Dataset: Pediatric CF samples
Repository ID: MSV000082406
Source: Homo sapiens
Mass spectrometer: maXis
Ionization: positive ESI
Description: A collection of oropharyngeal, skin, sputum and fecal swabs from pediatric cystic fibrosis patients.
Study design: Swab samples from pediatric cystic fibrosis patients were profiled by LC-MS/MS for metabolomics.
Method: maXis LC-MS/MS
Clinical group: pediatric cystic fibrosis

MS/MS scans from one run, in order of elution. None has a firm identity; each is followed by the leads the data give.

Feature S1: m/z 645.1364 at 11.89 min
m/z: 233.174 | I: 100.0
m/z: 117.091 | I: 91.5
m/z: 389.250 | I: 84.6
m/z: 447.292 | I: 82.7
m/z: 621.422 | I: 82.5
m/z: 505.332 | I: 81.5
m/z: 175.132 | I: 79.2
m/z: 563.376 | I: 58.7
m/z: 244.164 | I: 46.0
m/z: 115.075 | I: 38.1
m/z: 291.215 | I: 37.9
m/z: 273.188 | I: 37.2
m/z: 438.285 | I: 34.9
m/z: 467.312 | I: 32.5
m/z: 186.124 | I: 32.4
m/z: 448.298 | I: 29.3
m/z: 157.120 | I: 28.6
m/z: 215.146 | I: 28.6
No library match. Formula: undetermined. By mass alone: 117.091 C6H13O2+, 115.075 C6H11O2+.

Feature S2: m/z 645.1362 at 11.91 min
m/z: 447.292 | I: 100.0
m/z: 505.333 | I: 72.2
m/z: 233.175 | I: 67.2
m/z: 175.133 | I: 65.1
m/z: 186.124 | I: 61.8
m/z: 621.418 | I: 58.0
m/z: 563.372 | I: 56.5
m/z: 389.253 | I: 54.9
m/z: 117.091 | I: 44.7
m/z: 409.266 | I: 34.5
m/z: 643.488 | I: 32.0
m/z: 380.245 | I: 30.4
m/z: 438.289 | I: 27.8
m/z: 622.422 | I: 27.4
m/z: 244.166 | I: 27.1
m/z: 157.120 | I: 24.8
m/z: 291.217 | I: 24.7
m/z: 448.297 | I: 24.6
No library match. Formula: undetermined. By mass alone: 117.091 C6H13O2+.

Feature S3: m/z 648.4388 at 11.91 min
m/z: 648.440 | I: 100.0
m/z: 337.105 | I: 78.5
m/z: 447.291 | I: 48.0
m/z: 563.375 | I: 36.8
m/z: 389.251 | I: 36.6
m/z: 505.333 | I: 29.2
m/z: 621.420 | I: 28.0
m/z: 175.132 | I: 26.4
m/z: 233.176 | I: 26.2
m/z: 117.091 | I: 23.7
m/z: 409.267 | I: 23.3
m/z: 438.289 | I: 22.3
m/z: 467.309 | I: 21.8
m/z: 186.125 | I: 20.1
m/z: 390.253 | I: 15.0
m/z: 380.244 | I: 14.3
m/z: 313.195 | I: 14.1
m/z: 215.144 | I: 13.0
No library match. Formula: undetermined. By mass alone: 117.091 C6H13O2+.

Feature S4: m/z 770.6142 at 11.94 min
m/z: 262.251 | I: 100.0 = C18H32N+
m/z: 572.538 | I: 23.3 = C38H70NO2+
m/z: 573.541 | I: 21.1 = C35H73O5+
m/z: 590.551 | I: 21.1 = C38H72NO3+
m/z: 328.318 | I: 18.3 = C20H42NO2+
m/z: 767.593 | I: 18.3
m/z: 591.545 | I: 15.0 = C42H71O+
m/z: 768.604 | I: 12.4
m/z: 485.290 | I: 11.8
m/z: 745.514 | I: 10.6
m/z: 767.635 | I: 8.5
m/z: 245.223 | I: 7.5
m/z: 560.529 | I: 6.9
m/z: 704.626 | I: 6.5
m/z: 744.821 | I: 6.4
m/z: 250.251 | I: 6.3 = C17H32N+
m/z: 574.560 | I: 6.3
m/z: 752.613 | I: 6.1
Tentative composition C44H84NO9+. (p = 0.57)

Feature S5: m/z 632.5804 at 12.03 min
m/z: 283.262 | I: 100.0 = C18H35O2+
m/z: 319.187 | I: 24.9
m/z: 284.267 | I: 18.6
m/z: 285.268 | I: 3.9
m/z: 320.199 | I: 3.0
[M+NH4]+ of C37H74O6; a weak lead is CCCCCCCCCCCCCCCC(=O)OCCOCCOCCOCCOCCCCCCCCCCCCC or something close to it. (p = 0.51).
Ranked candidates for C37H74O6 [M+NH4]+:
  CCCCCCCCCCCCCCCC(=O)OCCOCCOCCOCCOCCCCCCCCCCCCC (0.39)
  not listed (0.61)

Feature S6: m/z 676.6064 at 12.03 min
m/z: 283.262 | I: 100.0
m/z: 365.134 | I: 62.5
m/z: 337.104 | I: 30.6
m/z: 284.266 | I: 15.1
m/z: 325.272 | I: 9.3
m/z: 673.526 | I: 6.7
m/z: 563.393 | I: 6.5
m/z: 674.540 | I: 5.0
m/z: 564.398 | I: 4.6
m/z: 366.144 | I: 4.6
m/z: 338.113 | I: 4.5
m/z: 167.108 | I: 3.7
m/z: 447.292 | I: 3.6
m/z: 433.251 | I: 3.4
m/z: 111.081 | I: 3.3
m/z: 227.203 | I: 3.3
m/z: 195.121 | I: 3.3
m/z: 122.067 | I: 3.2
[M+NH4]+ of C39H78O7; a weak lead is CCCCCCCCCCCCCCCC(=O)OCCOCCOCCOCCOCCOCCCCCCCCCCCCC or something close to it.

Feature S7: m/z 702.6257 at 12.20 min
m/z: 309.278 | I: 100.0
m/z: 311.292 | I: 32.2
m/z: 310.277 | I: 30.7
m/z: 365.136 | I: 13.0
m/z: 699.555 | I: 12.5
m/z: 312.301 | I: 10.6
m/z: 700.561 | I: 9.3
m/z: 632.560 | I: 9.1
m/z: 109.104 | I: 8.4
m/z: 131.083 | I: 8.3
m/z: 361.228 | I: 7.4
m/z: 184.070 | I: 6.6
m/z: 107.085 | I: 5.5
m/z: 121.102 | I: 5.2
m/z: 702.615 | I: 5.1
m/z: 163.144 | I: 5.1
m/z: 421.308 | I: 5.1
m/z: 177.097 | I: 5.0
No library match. Formula: undetermined. By mass alone: 163.144 C7H19N2O2+, 121.102 C9H13+, 107.085 C8H11+.

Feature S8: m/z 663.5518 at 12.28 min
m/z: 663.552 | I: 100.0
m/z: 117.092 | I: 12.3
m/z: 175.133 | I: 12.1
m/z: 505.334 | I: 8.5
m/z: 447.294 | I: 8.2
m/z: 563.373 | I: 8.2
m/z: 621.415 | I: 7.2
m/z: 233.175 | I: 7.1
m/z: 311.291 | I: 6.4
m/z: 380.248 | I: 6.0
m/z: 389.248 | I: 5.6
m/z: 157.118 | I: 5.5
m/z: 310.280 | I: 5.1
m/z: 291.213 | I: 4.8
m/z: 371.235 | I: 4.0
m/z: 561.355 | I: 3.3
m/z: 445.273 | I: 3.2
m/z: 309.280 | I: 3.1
Tentative composition C41H75O6+. This scan alone may not settle the call.

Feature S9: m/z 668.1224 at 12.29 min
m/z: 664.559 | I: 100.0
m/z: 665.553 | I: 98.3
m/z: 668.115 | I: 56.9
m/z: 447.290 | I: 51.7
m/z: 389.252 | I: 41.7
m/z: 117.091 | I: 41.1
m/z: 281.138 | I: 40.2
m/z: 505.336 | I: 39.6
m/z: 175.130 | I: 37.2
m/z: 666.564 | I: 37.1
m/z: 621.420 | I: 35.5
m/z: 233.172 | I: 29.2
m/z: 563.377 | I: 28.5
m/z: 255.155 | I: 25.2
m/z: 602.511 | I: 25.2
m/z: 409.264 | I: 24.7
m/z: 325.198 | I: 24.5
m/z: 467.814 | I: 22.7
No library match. Formula: undetermined. By mass alone: 117.091 C6H13O2+.

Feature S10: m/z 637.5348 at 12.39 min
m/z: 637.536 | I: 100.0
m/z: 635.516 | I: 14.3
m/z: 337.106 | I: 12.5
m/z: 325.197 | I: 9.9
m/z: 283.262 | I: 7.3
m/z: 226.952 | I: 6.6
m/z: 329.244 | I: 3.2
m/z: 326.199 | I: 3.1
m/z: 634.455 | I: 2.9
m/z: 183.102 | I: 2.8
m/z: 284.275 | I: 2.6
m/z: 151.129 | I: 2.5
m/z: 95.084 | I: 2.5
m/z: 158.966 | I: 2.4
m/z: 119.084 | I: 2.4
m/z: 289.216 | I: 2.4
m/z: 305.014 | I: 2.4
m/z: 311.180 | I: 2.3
Tentative composition C39H73O6+. This scan alone may not settle the call.

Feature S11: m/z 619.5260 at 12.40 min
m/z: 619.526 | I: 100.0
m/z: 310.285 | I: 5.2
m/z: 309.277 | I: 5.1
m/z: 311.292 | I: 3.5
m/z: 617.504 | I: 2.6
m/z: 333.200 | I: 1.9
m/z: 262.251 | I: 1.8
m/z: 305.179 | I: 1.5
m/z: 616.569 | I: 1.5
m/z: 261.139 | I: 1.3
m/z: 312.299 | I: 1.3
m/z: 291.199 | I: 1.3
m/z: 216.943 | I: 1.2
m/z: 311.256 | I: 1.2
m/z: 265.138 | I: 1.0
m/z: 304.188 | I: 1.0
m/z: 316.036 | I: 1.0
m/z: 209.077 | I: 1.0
Tentative composition C39H71O5+. This scan alone may not settle the call.

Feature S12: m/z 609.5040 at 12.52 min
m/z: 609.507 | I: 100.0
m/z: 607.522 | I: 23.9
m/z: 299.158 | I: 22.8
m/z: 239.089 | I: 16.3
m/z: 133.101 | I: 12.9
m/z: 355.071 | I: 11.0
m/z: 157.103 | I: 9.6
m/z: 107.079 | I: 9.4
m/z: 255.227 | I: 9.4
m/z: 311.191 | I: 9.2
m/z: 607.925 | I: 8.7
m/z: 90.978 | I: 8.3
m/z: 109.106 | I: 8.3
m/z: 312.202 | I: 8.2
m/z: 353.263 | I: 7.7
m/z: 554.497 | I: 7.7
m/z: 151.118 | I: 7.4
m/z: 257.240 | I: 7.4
Tentative composition C37H69O6+. This scan alone may not settle the call.

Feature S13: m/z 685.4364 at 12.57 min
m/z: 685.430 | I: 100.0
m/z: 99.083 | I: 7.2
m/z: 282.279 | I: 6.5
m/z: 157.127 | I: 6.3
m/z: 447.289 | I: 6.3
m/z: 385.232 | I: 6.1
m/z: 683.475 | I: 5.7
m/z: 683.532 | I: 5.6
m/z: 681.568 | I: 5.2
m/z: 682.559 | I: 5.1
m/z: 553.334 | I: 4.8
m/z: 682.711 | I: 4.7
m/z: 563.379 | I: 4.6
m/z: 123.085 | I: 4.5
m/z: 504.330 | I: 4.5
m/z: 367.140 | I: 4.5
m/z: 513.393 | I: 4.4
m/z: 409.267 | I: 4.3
Tentative composition C42H63NaO4P+. This ion alone may not settle the call.

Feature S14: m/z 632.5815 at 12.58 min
m/z: 283.261 | I: 100.0 = C18H35O2+
m/z: 284.266 | I: 22.6
m/z: 345.242 | I: 22.5
m/z: 319.182 | I: 14.6
m/z: 133.089 | I: 7.2
m/z: 346.240 | I: 6.6
m/z: 299.058 | I: 5.6
m/z: 321.202 | I: 5.4
m/z: 630.484 | I: 4.4
m/z: 320.189 | I: 4.3
m/z: 158.969 | I: 4.2
m/z: 262.249 | I: 4.0
m/z: 291.190 | I: 4.0
m/z: 210.009 | I: 4.0
m/z: 515.289 | I: 4.0
m/z: 284.315 | I: 3.8
m/z: 499.206 | I: 3.8
m/z: 226.045 | I: 3.7
[M+NH4]+ of C37H74O6; a weak lead is CCCCCCCCCCCCCCCC(=O)OCCOCCOCCOCCOCCCCCCCCCCCCC or something close to it. Likely class: Fatty Acyls. This scan alone may not settle the call. (p = 0.51).
Ranked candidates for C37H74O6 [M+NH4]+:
  CCCCCCCCCCCCCCCC(=O)OCCOCCOCCOCCOCCCCCCCCCCCCC (0.36)
  not listed (0.64)

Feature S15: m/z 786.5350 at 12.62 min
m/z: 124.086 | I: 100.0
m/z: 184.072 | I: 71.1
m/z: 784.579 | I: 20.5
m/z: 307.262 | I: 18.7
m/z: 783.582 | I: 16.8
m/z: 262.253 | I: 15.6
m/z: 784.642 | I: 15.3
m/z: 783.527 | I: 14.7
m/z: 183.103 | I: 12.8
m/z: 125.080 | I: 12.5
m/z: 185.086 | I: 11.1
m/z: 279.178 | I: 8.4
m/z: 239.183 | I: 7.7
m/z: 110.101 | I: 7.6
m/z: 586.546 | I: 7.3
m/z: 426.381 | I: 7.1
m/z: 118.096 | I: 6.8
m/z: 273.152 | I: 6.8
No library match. Formula: undetermined. By mass alone: 124.086 C6H10N3+.

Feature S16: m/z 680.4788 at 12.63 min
m/z: 551.325 | I: 100.0 = C34H48O4P+
m/z: 495.266 | I: 78.8 = C30H40O4P+
m/z: 607.388 | I: 72.0 = C38H56O4P+ (C4H11N lost)
m/z: 663.453 | I: 43.2 = C42H64O4P+ (NH3 lost)
m/z: 552.333 | I: 32.5 = C34H49O4P+•
m/z: 608.394 | I: 26.1
m/z: 365.135 | I: 25.7
m/z: 496.269 | I: 21.9
m/z: 664.458 | I: 18.6
m/z: 439.200 | I: 12.4 = C26H32O4P+
m/z: 337.103 | I: 12.3
m/z: 609.398 | I: 7.0
m/z: 440.207 | I: 6.6
m/z: 665.453 | I: 6.5
m/z: 553.334 | I: 5.6
m/z: 366.137 | I: 4.1
Likely Tris(2,4-di-tert-butylphenyl)phosphate, CC(C)(C)c1ccc(OP(=O)(Oc2ccc(C(C)(C)C)cc2C(C)(C)C)Oc2ccc(C(C)(C)C)cc2C(C)(C)C)c(C(C)(C)C)c1 (C42H63O4P, [M+NH4]+). (p = 0.80).
Ranked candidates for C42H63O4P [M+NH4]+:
  Tris(2,4-di-tert-butylphenyl)phosphate, CC(C)(C)c1ccc(OP(=O)(Oc2ccc(C(C)(C)C)cc2C(C)(C)C)Oc2ccc(C(C)(C)C)cc2C(C)(C)C)c(C(C)(C)C)c1 (0.80)
  not listed (0.20)

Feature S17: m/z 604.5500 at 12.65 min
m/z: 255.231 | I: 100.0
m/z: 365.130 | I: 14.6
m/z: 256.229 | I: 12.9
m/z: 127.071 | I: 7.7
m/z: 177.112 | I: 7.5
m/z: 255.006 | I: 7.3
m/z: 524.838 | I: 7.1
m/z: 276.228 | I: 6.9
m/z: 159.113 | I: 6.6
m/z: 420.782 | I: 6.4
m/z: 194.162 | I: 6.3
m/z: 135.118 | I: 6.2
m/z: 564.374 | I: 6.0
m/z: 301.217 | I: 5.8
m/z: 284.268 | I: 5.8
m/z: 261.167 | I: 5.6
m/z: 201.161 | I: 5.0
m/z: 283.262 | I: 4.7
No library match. Candidate ion formulas, none certain: C35H74NO6+ (score 0.20, explains 34%).

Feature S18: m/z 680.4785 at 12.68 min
m/z: 551.326 | I: 100.0 = C34H48O4P+
m/z: 495.264 | I: 93.9 = C30H40O4P+
m/z: 607.390 | I: 79.5 = C38H56O4P+ (C4H11N lost)
m/z: 663.450 | I: 38.8 = C42H64O4P+ (NH3 lost)
m/z: 496.269 | I: 32.2
m/z: 552.329 | I: 31.6
m/z: 608.392 | I: 28.1
m/z: 664.456 | I: 21.2
m/z: 439.203 | I: 14.3 = C26H32O4P+
m/z: 365.137 | I: 9.3
m/z: 553.332 | I: 7.7
m/z: 665.454 | I: 5.7
m/z: 609.393 | I: 4.6
m/z: 497.267 | I: 4.6
m/z: 337.101 | I: 4.3
Likely Tris(2,4-di-tert-butylphenyl)phosphate, CC(C)(C)c1ccc(OP(=O)(Oc2ccc(C(C)(C)C)cc2C(C)(C)C)Oc2ccc(C(C)(C)C)cc2C(C)(C)C)c(C(C)(C)C)c1 (C42H63O4P, [M+NH4]+). (p = 0.80).
Ranked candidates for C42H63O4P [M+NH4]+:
  Tris(2,4-di-tert-butylphenyl)phosphate, CC(C)(C)c1ccc(OP(=O)(Oc2ccc(C(C)(C)C)cc2C(C)(C)C)Oc2ccc(C(C)(C)C)cc2C(C)(C)C)c(C(C)(C)C)c1 (0.80)
  not listed (0.20)

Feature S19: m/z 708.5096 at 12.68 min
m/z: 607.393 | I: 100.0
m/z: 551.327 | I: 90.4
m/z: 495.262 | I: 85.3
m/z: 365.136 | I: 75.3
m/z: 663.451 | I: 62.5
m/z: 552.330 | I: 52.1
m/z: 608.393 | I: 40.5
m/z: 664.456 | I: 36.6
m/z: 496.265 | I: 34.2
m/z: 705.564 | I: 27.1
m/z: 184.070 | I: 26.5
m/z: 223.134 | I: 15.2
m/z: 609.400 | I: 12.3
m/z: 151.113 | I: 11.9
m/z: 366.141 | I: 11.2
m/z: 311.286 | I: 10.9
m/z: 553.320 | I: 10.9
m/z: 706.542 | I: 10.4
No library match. Formula: undetermined. Mass differences fit C2H7N to 663.451.

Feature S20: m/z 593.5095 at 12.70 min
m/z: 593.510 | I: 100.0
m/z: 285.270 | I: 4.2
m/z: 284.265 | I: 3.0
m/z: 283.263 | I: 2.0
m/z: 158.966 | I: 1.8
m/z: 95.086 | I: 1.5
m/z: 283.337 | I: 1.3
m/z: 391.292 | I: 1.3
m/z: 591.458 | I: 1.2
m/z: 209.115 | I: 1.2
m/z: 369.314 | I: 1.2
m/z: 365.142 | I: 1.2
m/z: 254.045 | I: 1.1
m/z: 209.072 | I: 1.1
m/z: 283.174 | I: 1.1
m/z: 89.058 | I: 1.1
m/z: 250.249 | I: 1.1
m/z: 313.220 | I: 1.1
Tentative composition C35H70NaO5+. This ion alone may not settle the call.

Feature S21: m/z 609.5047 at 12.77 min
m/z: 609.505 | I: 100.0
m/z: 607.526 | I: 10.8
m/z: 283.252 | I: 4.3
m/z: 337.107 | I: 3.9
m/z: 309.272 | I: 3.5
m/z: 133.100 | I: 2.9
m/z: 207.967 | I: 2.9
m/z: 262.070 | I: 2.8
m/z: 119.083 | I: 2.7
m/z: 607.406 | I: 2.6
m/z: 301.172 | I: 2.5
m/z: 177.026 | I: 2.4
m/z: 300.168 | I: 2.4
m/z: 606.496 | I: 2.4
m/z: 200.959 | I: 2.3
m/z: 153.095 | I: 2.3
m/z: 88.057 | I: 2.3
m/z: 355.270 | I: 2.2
Tentative composition C37H69O6+. This scan alone may not settle the call.

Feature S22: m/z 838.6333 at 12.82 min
m/z: 838.639 | I: 100.0 = C46H89NNaO10+ precursor
m/z: 311.293 | I: 40.1 = C20H39O2+
m/z: 836.712 | I: 20.0
m/z: 157.121 | I: 19.4
m/z: 233.177 | I: 18.7 = C15H23NO+•
m/z: 226.950 | I: 13.2
m/z: 836.650 | I: 12.2
m/z: 175.132 | I: 10.9 = C9H19O3+
m/z: 621.410 | I: 10.6
m/z: 273.185 | I: 9.9 = C18H25O2+
m/z: 795.545 | I: 9.6
m/z: 409.270 | I: 8.7
m/z: 835.601 | I: 8.6
m/z: 526.344 | I: 7.7
m/z: 389.251 | I: 7.5
m/z: 115.075 | I: 7.1 = C6H11O2+
m/z: 312.302 | I: 7.1
m/z: 679.461 | I: 7.1
A weak lead: HexCer 40:1;O4, C46H89NO10, [M+Na]+. This ion alone may not settle the call. (p = 0.67)

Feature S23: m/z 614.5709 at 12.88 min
m/z: 309.277 | I: 100.0 = C20H37O2+
m/z: 311.295 | I: 15.4 = C20H39O2+
m/z: 310.279 | I: 11.0
m/z: 329.243 | I: 7.7
m/z: 312.296 | I: 7.3
m/z: 611.509 | I: 5.1
m/z: 265.248 | I: 4.6
m/z: 301.176 | I: 4.6
m/z: 158.960 | I: 4.4
m/z: 283.272 | I: 3.9
m/z: 180.145 | I: 3.1
m/z: 327.193 | I: 3.1
m/z: 610.514 | I: 3.1
Likely formula C37H72O5 ([M+NH4]+, ion C37H76NO5+). (p = 0.77)

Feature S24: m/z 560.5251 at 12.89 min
m/z: 255.231 | I: 100.0 = C16H31O2+
m/z: 256.234 | I: 19.1
m/z: 284.269 | I: 7.7
m/z: 147.012 | I: 7.5
m/z: 198.993 | I: 7.5
m/z: 304.264 | I: 7.1 = C20H34NO+
m/z: 288.927 | I: 5.9
m/z: 297.288 | I: 5.9
m/z: 261.102 | I: 5.7
m/z: 218.920 | I: 5.5
m/z: 255.280 | I: 5.0
m/z: 226.959 | I: 4.8
m/z: 218.122 | I: 4.5
m/z: 557.371 | I: 4.4
m/z: 283.259 | I: 4.3
m/z: 557.600 | I: 4.3
Likely formula C33H66O5 ([M+NH4]+, ion C33H70NO5+). This scan alone may not settle the call. (p = 0.82)

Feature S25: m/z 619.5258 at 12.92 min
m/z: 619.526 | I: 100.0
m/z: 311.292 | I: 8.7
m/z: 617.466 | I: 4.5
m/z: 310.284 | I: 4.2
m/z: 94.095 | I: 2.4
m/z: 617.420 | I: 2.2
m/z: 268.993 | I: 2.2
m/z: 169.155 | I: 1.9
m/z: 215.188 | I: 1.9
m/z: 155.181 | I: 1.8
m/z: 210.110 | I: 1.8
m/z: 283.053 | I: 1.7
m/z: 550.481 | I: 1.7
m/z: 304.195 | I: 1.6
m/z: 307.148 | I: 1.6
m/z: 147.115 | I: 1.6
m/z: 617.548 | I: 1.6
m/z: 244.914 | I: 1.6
Tentative composition C39H71O5+. This scan alone may not settle the call.
